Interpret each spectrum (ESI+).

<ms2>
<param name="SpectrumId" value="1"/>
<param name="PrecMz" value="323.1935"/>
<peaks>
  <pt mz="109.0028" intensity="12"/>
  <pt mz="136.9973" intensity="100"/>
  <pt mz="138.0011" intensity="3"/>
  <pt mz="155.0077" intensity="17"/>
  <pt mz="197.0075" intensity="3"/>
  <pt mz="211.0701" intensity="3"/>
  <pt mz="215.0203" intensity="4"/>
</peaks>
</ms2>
Formula candidates: C17H27N2O4+ (score 0.11, explains 73%). tR 6.4 min.

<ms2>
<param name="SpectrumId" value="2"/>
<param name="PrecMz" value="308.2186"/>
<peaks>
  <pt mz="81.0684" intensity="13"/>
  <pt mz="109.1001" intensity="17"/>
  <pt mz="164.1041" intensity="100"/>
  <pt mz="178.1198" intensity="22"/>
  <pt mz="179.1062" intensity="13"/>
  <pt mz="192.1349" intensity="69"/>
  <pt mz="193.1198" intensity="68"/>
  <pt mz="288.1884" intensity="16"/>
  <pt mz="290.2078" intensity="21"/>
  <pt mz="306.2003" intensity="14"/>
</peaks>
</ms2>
Tentative composition C18H30NO3+. This scan alone may not settle the call. Much of the strong signal is not assigned to this ion. tR 6.3 min.

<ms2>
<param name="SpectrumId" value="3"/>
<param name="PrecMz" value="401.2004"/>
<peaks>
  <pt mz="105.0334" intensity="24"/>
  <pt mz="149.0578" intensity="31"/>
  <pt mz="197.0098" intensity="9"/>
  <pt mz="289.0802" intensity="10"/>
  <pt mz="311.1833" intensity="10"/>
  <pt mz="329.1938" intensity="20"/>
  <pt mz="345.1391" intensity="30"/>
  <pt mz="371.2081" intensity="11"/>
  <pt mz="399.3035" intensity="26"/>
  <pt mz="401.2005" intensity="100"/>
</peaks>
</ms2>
Neutral losses: C4H8 to 345.1391. tR 6.4 min.

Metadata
Organism or sample type: Homo sapiens
MS platform: impact
Method: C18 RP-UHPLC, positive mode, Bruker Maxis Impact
Material: Stool
Study: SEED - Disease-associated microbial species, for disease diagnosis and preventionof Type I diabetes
